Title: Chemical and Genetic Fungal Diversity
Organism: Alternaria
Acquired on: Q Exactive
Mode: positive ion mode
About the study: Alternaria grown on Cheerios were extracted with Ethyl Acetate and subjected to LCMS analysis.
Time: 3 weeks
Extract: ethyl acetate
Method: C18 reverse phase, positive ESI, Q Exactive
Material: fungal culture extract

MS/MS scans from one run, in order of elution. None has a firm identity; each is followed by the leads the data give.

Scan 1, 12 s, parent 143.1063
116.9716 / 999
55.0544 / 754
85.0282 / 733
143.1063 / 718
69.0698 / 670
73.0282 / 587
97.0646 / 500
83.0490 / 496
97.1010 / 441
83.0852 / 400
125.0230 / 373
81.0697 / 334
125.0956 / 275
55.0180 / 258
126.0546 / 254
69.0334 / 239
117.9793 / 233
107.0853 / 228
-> Mass differences fit H2O to 125.0956, CH2O2 to 97.1010, C2H6O to 97.0646, C2H4O2 to 83.0852. By mass alone: 125.0956 C8H13O+, 97.1010 C7H13+, 97.0646 C6H9O+, 85.0282 C4H5O2+, 83.0852 C6H11+, 83.0490 C5H7O+, 81.0697 C6H9+, 73.0282 C3H5O2+, 69.0698 C5H9+, 69.0334 C4H5O+, 55.0544 C4H7+, 55.0180 C3H3O+. No formula scored well. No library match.

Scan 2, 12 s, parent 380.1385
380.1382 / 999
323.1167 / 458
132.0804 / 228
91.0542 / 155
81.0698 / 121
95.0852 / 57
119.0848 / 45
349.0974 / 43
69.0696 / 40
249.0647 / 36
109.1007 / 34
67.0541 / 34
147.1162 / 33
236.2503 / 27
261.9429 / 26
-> Likely Benzomalvin B, CN1C(=O)c2ccccc2-n2c(nc3ccccc3c2=O)C1=Cc1ccccc1 (C24H17N3O2, [M+H]+).
Chance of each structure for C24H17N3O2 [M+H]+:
- Benzomalvin B, CN1C(=O)c2ccccc2-n2c(nc3ccccc3c2=O)C1=Cc1ccccc1: 0.81
- other: 0.19
Assigned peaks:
- m/z 67.0541 C5H7+
- m/z 81.0698 C6H9+
- m/z 91.0542 C7H7+ benzyl/tropylium
- m/z 132.0804 C9H10N+
- m/z 249.0647 C15H9N2O2+
- m/z 323.1167 C22H15N2O+
- m/z 349.0974 C23H13N2O2+
- m/z 380.1382 C24H18N3O2+ precursor

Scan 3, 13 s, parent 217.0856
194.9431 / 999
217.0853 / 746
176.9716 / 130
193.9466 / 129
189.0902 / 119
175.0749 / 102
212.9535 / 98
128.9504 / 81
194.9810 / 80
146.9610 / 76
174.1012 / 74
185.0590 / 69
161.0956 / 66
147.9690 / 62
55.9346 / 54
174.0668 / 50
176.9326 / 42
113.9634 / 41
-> Ion formula C13H13O3+; adduct and structure open. This scan alone may not settle the call. Much of the strong signal is not assigned to this ion.

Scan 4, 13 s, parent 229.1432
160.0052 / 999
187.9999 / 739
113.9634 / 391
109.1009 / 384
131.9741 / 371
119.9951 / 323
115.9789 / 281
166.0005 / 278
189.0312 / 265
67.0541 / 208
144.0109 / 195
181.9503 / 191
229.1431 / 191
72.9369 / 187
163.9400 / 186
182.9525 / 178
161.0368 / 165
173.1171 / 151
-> By mass alone: 173.1171 C9H17O3+, 109.1009 C8H13+, 67.0541 C5H7+. No formula scored well. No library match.

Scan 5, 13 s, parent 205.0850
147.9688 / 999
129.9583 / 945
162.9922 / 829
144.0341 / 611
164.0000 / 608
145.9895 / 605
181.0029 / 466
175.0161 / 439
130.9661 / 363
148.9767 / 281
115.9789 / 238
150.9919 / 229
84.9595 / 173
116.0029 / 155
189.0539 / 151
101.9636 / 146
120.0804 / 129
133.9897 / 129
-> No formula scored well. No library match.

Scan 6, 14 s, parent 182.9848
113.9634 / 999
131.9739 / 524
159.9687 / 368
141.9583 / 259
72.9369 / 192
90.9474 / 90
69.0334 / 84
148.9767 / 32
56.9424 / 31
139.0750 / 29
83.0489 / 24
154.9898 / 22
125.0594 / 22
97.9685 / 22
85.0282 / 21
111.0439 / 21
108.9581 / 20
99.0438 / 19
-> Reads as inorganic or metal-containing ion.

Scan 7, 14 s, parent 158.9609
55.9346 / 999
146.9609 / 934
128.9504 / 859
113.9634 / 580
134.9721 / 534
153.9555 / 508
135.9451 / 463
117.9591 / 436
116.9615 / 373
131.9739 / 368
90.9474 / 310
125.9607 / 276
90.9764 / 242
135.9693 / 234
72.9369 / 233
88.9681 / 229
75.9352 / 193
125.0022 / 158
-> Reads as inorganic or metal-containing ion.

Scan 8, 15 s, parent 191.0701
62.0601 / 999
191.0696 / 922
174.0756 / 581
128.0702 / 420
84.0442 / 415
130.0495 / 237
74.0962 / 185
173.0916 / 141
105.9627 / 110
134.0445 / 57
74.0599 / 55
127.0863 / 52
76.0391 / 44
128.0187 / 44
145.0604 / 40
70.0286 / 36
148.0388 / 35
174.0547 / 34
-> Ion formula probably C11H11O3+. This scan alone may not settle the call. Much of the strong signal is not assigned to this ion.

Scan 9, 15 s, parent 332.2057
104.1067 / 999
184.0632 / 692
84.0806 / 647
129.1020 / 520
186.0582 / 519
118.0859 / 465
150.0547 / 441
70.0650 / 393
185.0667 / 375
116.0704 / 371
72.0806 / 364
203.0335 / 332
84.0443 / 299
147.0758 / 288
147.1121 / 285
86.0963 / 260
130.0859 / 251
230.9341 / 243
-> Ion formula probably C16H30NO6+. This scan alone may not settle the call.

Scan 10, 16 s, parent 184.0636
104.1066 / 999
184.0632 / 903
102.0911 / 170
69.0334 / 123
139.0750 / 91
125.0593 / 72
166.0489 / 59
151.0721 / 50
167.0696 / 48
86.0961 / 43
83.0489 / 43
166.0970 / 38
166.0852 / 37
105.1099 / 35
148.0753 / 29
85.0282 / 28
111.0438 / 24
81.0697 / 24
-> Likely choline sulfate, C[N+](C)(C)CCOS(=O)(=O)[O-] (C5H13NO4S, [M+H]+). Likely class: Organic sulfuric acids and derivatives. This scan alone may not settle the call.
Chance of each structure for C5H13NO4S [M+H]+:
- choline sulfate, C[N+](C)(C)CCOS(=O)(=O)[O-]: 0.78
- other: 0.22
Assigned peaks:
- m/z 69.0334 C4H5O+
- m/z 83.0489 C5H7O+
- m/z 86.0961 C5H12N+
- m/z 102.0911 C5H12NO+
- m/z 104.1066 C5H14NO+ choline
- m/z 184.0632 C5H14NO4S+ precursor

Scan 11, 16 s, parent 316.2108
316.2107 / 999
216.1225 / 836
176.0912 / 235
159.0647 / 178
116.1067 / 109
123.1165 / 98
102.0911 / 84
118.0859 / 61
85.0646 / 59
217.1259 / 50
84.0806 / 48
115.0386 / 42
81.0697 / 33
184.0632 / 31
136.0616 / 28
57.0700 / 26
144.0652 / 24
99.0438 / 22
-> Tentatively COC(=O)CCC(=O)OCCN1C(C)(C)CC(O)CC1(C)C (C16H29NO5, [M+H]+).
Chance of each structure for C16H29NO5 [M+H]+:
- COC(=O)CCC(=O)OCCN1C(C)(C)CC(O)CC1(C)C: 0.64
- C=C(CC(=O)OC)OOCCN1C(C)(C)CC(O)CC1(C)C: 0.06
- COC(=O)CCC(=O)OCCN1C(C)(C)CCC(O)C1(C)C: 0.03
- other: 0.27
Assigned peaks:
- m/z 84.0806 C5H10N+
- m/z 85.0646 C5H9O+
- m/z 102.0911 C5H12NO+
- m/z 115.0386 C5H7O3+
- m/z 116.1067 C6H14NO+
- m/z 118.0859 C5H12NO2+
- m/z 123.1165 C9H15+
- m/z 159.0647 C7H11O4+
- m/z 176.0912 C7H14NO4+
- m/z 216.1225 C10H18NO4+
- m/z 316.2107 C16H30NO5+ precursor

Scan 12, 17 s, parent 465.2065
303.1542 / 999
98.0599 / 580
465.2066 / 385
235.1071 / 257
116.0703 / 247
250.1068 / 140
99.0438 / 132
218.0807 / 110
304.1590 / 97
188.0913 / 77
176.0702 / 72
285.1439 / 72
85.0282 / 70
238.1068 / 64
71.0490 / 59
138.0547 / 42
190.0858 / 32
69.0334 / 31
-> Tentatively COC1=C(NC(CCC(N)=O)COC2OC(CO)C(O)C(O)C2O)CC(O)(CO)CC1=O or a related isomer (C19H32N2O11, [M+H]+).
Chance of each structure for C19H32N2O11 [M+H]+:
- COC1=C(NC(CCC(N)=O)COC2OC(CO)C(O)C(O)C2O)CC(O)(CO)CC1=O: 0.26
- COC1=C(NC(CCC(N)=O)COC2C(CO)OC(O)C(O)C2O)CC(O)(CO)CC1=O: 0.13
- other: 0.61
Assigned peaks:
- m/z 71.0490 C4H7O+
- m/z 85.0282 C4H5O2+
- m/z 98.0599 C5H8NO+
- m/z 99.0438 C5H7O2+
- m/z 116.0703 C5H10NO2+
- m/z 138.0547 C7H8NO2+
- m/z 176.0702 C10H10NO2+
- m/z 188.0913 C8H14NO4+
- m/z 218.0807 C12H12NO3+
- m/z 235.1071 C12H15N2O3+
- m/z 238.1068 C12H16NO4+
- m/z 250.1068 C13H16NO4+
- m/z 285.1439 C13H21N2O5+
- m/z 303.1542 C13H23N2O6+
- m/z 465.2066 C19H33N2O11+ precursor

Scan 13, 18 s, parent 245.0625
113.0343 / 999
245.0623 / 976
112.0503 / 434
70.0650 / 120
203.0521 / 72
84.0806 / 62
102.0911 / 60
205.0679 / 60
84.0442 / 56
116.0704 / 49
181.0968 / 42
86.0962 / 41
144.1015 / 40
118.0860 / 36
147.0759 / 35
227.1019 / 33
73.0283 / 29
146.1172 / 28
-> By mass alone: 113.0343 C4H5N2O2+, 112.0503 C4H6N3O+, 84.0442 C4H6NO+, 70.0650 C4H8N+. Tentative formulas, best first: C6H9N6O5+ (score 0.10, explains 60%). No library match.

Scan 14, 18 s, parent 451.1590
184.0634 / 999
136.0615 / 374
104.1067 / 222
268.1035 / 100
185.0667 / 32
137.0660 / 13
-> By mass alone: 136.0615 C5H6N5+, 104.1067 C5H14NO+. Commonly read as 136.0615 (protonated adenine), 104.1067 (choline), though other structures fit. No formula scored well. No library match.

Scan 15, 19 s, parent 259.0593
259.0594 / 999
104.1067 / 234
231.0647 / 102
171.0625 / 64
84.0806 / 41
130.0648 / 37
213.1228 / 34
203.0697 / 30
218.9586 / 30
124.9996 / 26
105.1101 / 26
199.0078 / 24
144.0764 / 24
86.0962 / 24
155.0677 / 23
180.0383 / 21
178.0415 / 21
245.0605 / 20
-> Mass differences fit CO to 231.0647. By mass alone: 144.0764 C5H10N3O2+, 104.1067 C5H14NO+, 84.0806 C5H10N+. Commonly read as 104.1067 (choline), 84.0806 (lysine or pipecolate immonium), though other structures fit. No formula scored well. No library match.

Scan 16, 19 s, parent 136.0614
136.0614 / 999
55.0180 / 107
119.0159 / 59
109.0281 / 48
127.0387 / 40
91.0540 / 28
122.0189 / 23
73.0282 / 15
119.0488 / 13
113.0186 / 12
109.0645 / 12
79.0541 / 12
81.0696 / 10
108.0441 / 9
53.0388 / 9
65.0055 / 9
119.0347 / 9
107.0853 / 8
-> Ion formula probably C5H6N5+.

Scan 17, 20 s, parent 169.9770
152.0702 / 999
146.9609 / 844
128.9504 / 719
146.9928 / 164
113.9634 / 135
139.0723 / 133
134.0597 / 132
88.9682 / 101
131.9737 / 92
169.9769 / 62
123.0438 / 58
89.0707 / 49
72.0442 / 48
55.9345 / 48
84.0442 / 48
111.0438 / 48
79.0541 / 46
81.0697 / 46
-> Reads as iron adduct ion (FeC4H6N2O2+).

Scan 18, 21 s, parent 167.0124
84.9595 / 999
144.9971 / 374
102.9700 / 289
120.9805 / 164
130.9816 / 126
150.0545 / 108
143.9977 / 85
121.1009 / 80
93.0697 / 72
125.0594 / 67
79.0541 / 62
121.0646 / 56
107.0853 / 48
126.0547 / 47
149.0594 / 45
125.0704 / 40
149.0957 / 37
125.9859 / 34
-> Reads as inorganic or metal-containing ion. This scan alone may not settle the call.

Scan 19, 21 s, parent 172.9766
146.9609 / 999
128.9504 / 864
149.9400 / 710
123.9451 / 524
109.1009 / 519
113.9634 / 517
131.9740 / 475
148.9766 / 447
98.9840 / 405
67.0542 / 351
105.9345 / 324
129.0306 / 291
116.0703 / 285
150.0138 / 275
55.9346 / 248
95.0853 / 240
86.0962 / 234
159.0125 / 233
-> Reads as inorganic or metal-containing ion.

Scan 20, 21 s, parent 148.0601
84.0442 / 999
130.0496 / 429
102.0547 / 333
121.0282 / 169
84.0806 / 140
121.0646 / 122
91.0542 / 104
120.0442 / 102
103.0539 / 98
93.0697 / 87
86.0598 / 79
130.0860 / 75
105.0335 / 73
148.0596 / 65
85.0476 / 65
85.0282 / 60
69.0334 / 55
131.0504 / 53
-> C5H10NO4+; most likely C5H9NO4 as [M+H]+. No structure assigned. This scan alone may not settle the call.
Chance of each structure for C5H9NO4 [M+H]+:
- glutamic acid, NC(CCC(=O)O)C(=O)O: 0.22
- other: 0.78
Assigned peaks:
- m/z 69.0334 C4H5O+
- m/z 84.0442 C4H6NO+
- m/z 85.0282 C4H5O2+
- m/z 86.0598 C4H8NO+
- m/z 102.0547 C4H8NO2+
- m/z 130.0496 C5H8NO3+
- m/z 148.0596 C5H10NO4+ precursor

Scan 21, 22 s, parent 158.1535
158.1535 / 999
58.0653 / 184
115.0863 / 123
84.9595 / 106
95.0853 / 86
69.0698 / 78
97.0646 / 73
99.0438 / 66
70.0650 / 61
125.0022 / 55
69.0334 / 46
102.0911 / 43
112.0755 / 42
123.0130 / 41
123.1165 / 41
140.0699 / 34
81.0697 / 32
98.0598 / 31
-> Ion formula probably C9H20NO+.

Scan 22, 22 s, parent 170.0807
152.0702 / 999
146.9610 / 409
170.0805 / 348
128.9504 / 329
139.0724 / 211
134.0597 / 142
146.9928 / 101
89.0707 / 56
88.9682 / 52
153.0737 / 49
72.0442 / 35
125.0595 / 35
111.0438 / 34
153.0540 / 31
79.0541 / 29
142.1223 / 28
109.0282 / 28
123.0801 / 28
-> C8H12NO3+; most likely C8H11NO3 as [M+H]+. No structure assigned.
Chance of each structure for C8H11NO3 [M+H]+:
- Norepinephrine, NCC(O)c1ccc(O)c(O)c1: 0.36
- pyridoxine, Cc1ncc(CO)c(CO)c1O: 0.05
- other: 0.59
Assigned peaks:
- m/z 134.0597 C8H8NO+
- m/z 152.0702 C8H10NO2+
- m/z 170.0805 C8H12NO3+ precursor

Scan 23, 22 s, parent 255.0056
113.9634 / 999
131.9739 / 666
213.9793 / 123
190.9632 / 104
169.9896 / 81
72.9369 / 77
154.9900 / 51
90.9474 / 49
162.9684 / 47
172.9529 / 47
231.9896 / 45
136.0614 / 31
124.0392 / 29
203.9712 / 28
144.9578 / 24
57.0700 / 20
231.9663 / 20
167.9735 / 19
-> Reads as iron adduct ion (FeC8H11N2O4+).

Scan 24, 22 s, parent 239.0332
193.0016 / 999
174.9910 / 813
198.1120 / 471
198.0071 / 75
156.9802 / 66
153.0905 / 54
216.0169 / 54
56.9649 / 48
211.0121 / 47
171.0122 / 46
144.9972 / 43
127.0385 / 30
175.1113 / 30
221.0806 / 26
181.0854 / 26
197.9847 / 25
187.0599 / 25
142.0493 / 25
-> Reads as metal adduct ion.

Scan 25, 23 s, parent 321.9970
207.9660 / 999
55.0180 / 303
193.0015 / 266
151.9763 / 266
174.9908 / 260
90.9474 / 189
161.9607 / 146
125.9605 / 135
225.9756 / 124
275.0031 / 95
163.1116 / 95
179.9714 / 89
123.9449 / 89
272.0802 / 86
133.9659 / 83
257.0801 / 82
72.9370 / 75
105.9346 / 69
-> Reads as iron adduct ion (FeC9H14O9+).
